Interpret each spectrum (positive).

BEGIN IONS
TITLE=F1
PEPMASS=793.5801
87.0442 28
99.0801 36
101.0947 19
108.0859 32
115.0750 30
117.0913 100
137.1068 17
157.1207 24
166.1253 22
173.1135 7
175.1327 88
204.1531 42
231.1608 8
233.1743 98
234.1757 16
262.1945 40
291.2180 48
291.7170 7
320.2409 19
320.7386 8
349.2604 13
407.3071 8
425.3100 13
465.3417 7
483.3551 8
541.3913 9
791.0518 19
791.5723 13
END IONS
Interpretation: Fragments with one fitting formula: 137.1068 C8H13N2+, 117.0913 C6H13O2+, 87.0442 C4H7O2+. Eluted at 526 s.

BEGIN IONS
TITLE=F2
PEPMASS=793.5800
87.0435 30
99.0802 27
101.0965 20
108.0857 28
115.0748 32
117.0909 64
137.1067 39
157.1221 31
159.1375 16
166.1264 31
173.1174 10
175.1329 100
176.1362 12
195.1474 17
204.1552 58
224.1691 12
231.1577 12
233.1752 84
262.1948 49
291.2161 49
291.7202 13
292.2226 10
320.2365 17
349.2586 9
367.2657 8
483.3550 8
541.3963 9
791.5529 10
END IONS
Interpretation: Fragments with one fitting formula: 173.1174 C9H17O3+, 137.1067 C8H13N2+, 101.0965 C6H13O+, 87.0435 C4H7O2+. Eluted at 528 s.

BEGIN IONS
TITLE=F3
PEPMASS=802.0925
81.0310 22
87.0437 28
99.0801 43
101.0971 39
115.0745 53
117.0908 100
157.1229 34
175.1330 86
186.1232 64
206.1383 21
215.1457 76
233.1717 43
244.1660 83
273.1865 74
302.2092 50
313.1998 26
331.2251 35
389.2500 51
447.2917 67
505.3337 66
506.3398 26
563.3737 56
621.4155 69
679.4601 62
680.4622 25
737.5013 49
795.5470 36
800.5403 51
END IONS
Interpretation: Fragments with one fitting formula: 157.1229 C9H17O2+, 87.0437 C4H7O2+. Eluted at 529 s.

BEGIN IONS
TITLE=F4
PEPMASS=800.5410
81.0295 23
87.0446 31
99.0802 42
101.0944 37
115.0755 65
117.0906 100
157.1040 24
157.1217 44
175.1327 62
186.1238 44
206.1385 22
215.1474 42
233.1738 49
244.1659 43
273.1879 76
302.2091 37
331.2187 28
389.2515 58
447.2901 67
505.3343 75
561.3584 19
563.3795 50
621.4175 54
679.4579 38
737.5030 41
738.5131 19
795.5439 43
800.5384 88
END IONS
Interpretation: Ion formula probably C43H79NO10P+. This scan alone may not settle the call. Eluted at 529 s.
Peaks: m/z 87.0446 C4H7O2+; m/z 99.0802 C6H11O+; m/z 115.0755 C6H11O2+; m/z 117.0906 C6H13O2+; m/z 157.1217 C9H17O2+; m/z 175.1327 C9H19O3+; m/z 206.1385 C9H20NO4+; m/z 233.1738 C12H25O4+; m/z 389.2515 C20H37O7+; m/z 447.2901 C26H42NO3P+•; m/z 621.4175 C35H60NO6P+•; m/z 679.4579 C38H66NO7P+•; m/z 800.5384 C43H79NO10P+ (precursor)

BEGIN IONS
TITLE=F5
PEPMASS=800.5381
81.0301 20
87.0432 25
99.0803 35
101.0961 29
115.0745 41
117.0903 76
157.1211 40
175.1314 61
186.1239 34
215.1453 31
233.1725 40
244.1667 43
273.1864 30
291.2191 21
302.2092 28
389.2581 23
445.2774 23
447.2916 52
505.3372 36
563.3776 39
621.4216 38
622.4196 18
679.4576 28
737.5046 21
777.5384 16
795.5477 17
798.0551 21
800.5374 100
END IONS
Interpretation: Ion formula probably C43H79NO10P+. This scan alone may not settle the call. Eluted at 529 s.
Peaks: m/z 87.0432 C4H7O2+; m/z 99.0803 C6H11O+; m/z 101.0961 C6H13O+; m/z 115.0745 C6H11O2+; m/z 117.0903 C6H13O2+; m/z 157.1211 C9H17O2+; m/z 291.2191 C18H29NO2+•; m/z 447.2916 C26H42NO3P+•; m/z 679.4576 C38H66NO7P+•; m/z 800.5374 C43H79NO10P+ (precursor)

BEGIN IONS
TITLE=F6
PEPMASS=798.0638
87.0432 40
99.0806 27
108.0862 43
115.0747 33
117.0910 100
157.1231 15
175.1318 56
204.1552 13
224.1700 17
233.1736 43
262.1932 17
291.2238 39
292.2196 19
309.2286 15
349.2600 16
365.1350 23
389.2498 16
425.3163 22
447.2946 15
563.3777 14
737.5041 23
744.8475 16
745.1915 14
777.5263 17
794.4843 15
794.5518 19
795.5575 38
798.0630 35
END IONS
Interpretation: Fragments with one fitting formula: 117.0910 C6H13O2+, 99.0806 C6H11O+, 87.0432 C4H7O2+. Eluted at 530 s.

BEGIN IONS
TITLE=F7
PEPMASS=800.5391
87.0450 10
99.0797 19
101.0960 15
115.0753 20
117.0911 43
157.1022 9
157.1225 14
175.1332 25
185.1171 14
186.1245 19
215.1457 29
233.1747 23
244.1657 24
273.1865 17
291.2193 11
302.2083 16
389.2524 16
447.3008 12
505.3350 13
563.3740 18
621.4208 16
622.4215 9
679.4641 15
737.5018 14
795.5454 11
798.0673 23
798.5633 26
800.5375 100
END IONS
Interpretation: Ion formula probably C43H79NO10P+. This scan alone may not settle the call. Eluted at 530 s.
Peaks: m/z 99.0797 C6H11O+; m/z 101.0960 C6H13O+; m/z 115.0753 C6H11O2+; m/z 117.0911 C6H13O2+; m/z 157.1225 C9H17O2+; m/z 175.1332 C9H19O3+; m/z 185.1171 C10H17O3+; m/z 233.1747 C12H25O4+; m/z 291.2193 C18H29NO2+•; m/z 389.2524 C20H37O7+; m/z 447.3008 C27H44O3P+; m/z 563.3740 C32H54NO5P+•; m/z 622.4215 C35H61NO6P+ loss of C8H18O4; m/z 737.5018 C41H72NO8P+•; m/z 800.5375 C43H79NO10P+ (precursor)

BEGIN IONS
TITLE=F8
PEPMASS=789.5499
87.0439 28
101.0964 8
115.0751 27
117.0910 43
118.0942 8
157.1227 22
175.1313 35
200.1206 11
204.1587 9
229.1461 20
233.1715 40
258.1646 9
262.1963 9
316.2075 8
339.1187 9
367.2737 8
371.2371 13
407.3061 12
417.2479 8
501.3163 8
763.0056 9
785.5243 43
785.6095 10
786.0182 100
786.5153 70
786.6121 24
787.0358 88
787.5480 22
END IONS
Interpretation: Fragments with one fitting formula: 157.1227 C9H17O2+, 117.0910 C6H13O2+, 101.0964 C6H13O+, 87.0439 C4H7O2+. Eluted at 531 s.

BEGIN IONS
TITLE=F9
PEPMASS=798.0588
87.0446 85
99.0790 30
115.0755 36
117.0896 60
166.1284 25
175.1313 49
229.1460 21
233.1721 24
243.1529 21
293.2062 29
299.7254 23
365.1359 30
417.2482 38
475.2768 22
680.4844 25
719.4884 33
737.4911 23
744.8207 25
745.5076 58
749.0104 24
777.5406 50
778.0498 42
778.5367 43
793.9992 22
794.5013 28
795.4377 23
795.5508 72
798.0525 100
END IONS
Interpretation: Losses from the precursor: HF to 778.0498. Fragments with one fitting formula: 115.0755 C6H11O2+, 87.0446 C4H7O2+. Eluted at 532 s.

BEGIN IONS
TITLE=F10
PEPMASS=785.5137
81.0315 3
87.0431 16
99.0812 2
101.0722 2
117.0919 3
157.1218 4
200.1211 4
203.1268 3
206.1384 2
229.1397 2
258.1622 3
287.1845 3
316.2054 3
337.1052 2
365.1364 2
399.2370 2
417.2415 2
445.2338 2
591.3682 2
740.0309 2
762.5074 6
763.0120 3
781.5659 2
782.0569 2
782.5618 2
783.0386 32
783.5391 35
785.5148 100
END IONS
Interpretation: Fragments with one fitting formula: 99.0812 C6H11O+, 87.0431 C4H7O2+. Eluted at 533 s.

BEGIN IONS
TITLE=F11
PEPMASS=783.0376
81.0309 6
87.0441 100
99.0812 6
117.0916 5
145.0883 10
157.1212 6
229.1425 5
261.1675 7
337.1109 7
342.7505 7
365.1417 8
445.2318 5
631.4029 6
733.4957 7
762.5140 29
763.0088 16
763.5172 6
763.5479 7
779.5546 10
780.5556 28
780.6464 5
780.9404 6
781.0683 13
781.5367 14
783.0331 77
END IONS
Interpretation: Fragments with one fitting formula: 117.0916 C6H13O2+, 99.0812 C6H11O+, 87.0441 C4H7O2+. Eluted at 534 s.

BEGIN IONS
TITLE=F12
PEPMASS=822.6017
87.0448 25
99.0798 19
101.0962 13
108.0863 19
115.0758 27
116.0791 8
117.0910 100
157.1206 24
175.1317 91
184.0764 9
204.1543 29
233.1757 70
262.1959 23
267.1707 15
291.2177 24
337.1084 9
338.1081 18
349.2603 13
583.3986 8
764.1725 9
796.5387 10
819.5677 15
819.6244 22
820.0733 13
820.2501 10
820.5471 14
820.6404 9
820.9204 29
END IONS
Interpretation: Ion formula probably C47H85NO8P+. Eluted at 535 s.
Peaks: m/z 87.0448 C4H7O2+; m/z 99.0798 C6H11O+; m/z 101.0962 C6H13O+; m/z 115.0758 C6H11O2+; m/z 117.0910 C6H13O2+; m/z 175.1317 C9H19O3+; m/z 184.0764 C12H10NO+; m/z 233.1757 C12H25O4+; m/z 267.1707 C12H28O4P+; m/z 291.2177 C15H31O5+; m/z 337.1084 C20H17O5+; m/z 349.2603 C21H35NO3+•

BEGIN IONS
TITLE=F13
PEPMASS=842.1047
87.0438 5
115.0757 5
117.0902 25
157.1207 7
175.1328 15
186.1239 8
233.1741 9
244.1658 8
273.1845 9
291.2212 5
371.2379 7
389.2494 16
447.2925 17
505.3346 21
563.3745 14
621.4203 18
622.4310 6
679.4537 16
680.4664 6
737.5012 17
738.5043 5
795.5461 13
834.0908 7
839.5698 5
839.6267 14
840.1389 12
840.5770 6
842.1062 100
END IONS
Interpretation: Fragments with one fitting formula: 115.0757 C6H11O2+, 87.0438 C4H7O2+. Eluted at 536 s.

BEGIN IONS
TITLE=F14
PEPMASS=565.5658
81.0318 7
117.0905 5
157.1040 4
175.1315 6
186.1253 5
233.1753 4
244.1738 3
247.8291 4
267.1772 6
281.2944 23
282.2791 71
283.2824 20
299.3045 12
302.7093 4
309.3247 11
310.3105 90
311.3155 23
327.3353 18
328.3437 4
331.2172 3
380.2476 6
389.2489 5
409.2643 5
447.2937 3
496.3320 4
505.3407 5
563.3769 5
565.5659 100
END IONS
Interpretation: Likely N-[2-(hexadecanoylamino)ethyl]octadecanamide, CCCCCCCCCCCCCCCCCC(=O)NCCNC(=O)CCCCCCCCCCCCCCC or a close isomer (C36H72N2O2, [M+H]+). Eluted at 536 s.
Peaks: m/z 117.0905 C6H13O2+; m/z 281.2944 C18H37N2+; m/z 282.2791 C18H36NO+; m/z 299.3045 C18H39N2O+; m/z 309.3247 C20H41N2+; m/z 310.3105 C20H40NO+; m/z 327.3353 C20H43N2O+; m/z 565.5659 C36H73N2O2+ (precursor)
Possible structures for C36H72N2O2 [M+H]+ (probability): N-[2-(hexadecanoylamino)ethyl]octadecanamide, CCCCCCCCCCCCCCCCCC(=O)NCCNC(=O)CCCCCCCCCCCCCCC 0.71; something else 0.29

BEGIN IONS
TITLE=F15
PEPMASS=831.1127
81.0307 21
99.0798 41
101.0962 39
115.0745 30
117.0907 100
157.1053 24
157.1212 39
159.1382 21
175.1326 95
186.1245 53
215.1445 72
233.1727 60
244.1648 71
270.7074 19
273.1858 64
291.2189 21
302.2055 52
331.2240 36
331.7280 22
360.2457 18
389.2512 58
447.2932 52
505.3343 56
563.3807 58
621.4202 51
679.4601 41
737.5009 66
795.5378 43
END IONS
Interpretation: Fragments with one fitting formula: 159.1382 C9H19O2+, 101.0962 C6H13O+. Eluted at 537 s.

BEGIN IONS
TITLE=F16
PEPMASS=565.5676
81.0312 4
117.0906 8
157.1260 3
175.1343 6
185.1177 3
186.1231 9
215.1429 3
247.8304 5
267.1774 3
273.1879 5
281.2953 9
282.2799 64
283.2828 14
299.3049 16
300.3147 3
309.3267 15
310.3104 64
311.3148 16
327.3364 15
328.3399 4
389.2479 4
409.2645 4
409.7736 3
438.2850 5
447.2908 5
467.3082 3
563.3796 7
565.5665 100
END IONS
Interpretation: Likely N-[2-(hexadecanoylamino)ethyl]octadecanamide, CCCCCCCCCCCCCCCCCC(=O)NCCNC(=O)CCCCCCCCCCCCCCC or a close isomer (C36H72N2O2, [M+H]+). Eluted at 537 s.
Peaks: m/z 117.0906 C6H13O2+; m/z 281.2953 C18H37N2+; m/z 282.2799 C18H36NO+; m/z 299.3049 C18H39N2O+; m/z 309.3267 C20H41N2+; m/z 310.3104 C20H40NO+; m/z 327.3364 C20H43N2O+; m/z 565.5665 C36H73N2O2+ (precursor)
Possible structures for C36H72N2O2 [M+H]+ (probability): N-[2-(hexadecanoylamino)ethyl]octadecanamide, CCCCCCCCCCCCCCCCCC(=O)NCCNC(=O)CCCCCCCCCCCCCCC 0.70; something else 0.30

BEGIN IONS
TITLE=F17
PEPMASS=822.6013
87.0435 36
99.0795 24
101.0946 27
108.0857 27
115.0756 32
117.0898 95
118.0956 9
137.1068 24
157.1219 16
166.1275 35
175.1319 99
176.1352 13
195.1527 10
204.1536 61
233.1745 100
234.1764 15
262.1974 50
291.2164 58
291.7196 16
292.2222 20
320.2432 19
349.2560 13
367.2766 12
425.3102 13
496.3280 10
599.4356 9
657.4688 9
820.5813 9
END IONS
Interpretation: Fragments with one fitting formula: 137.1068 C8H13N2+, 115.0756 C6H11O2+, 87.0435 C4H7O2+. Eluted at 537 s.

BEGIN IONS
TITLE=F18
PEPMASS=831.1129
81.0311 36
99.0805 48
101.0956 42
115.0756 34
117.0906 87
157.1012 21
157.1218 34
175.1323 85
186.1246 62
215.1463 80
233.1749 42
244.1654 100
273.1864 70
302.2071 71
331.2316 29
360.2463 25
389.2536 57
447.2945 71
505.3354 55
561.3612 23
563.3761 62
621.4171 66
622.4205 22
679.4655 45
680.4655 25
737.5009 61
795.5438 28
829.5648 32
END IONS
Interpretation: Fragments with one fitting formula: 157.1012 C12H13+, 115.0756 C6H11O2+, 99.0805 C6H11O+. Eluted at 538 s.

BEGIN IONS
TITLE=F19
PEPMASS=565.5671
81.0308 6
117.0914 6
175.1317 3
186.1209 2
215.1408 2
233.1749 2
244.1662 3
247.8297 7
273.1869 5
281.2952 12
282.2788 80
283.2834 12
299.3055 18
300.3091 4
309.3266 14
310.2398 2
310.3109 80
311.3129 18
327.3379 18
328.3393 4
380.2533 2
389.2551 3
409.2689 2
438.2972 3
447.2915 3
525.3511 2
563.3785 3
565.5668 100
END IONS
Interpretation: Likely N-[2-(hexadecanoylamino)ethyl]octadecanamide, CCCCCCCCCCCCCCCCCC(=O)NCCNC(=O)CCCCCCCCCCCCCCC or a close isomer (C36H72N2O2, [M+H]+). Eluted at 538 s.
Peaks: m/z 117.0914 C6H13O2+; m/z 281.2952 C18H37N2+; m/z 282.2788 C18H36NO+; m/z 299.3055 C18H39N2O+; m/z 309.3266 C20H41N2+; m/z 310.3109 C20H40NO+; m/z 327.3379 C20H43N2O+; m/z 565.5668 C36H73N2O2+ (precursor)
Possible structures for C36H72N2O2 [M+H]+ (probability): N-[2-(hexadecanoylamino)ethyl]octadecanamide, CCCCCCCCCCCCCCCCCC(=O)NCCNC(=O)CCCCCCCCCCCCCCC 0.72; something else 0.28

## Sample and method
Organism or sample type: Homo sapiens
Acquired on: maXis
Material: feces
Title: Danone fermentation study
